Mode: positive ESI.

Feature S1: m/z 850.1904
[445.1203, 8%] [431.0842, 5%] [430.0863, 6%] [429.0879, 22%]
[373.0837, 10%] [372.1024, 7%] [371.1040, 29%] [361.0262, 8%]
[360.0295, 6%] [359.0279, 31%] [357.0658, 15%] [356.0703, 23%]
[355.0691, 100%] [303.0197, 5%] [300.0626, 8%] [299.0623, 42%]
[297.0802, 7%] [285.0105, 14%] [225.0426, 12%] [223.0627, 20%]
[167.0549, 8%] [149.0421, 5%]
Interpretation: Likely siloxane background ion. Estimated probability 0.95. Eluted at 839 s.

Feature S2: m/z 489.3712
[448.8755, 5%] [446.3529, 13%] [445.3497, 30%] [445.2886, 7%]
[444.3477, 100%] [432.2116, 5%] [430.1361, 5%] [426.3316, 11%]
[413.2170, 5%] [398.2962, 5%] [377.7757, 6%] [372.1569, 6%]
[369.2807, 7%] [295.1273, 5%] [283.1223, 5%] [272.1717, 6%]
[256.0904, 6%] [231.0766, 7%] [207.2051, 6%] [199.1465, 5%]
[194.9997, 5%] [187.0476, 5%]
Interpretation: Mass differences fit CH3NO to 444.3477. Formula candidates: C26H53N2O4S+ 0.10. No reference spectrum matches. Eluted at 1101 s.

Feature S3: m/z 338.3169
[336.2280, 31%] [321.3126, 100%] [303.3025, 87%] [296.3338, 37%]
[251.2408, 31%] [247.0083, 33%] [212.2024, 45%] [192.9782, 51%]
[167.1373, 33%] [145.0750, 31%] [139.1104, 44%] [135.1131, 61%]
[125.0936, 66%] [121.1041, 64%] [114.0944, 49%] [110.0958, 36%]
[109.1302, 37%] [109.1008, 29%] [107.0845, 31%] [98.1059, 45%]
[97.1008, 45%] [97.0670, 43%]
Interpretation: Small ions: 97.1008 C7H13+. No confident formula. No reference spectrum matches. Eluted at 1170 s.

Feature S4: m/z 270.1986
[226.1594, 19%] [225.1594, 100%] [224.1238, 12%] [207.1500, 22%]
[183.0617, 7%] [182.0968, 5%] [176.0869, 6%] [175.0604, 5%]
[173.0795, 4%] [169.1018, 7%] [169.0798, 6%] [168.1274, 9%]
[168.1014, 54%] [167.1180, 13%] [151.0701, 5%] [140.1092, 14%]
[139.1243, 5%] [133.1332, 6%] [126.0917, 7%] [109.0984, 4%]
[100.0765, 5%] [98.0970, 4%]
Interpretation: Small ions: 139.1243 C8H15N2+, 133.1332 C6H17N2O+. No confident formula. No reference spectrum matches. Eluted at 1179 s.

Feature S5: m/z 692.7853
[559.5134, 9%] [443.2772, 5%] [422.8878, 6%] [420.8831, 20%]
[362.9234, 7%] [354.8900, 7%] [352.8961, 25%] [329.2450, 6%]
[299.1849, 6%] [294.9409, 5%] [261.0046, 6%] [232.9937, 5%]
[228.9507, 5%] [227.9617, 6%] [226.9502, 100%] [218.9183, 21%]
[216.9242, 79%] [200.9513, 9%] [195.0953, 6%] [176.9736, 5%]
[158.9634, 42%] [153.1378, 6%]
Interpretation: Likely inorganic or metal-containing ion. Estimated probability 0.80. Eluted at 1220 s.

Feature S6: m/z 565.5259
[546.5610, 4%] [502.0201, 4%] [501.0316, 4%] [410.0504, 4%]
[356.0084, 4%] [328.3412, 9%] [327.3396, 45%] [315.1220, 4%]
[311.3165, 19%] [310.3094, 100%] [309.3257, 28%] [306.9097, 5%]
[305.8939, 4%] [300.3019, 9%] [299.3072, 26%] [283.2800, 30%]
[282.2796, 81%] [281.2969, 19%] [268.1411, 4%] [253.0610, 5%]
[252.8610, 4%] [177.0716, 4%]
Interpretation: Formula candidates: C35H69N2O3+ 0.09. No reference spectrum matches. Eluted at 1227 s.

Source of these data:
Source given for the study: Colostethus panamansis
Mass spectrometer: maXis
Extract: ethyl acetate
Medium: R2A broth
Setting: dorsal skin
Data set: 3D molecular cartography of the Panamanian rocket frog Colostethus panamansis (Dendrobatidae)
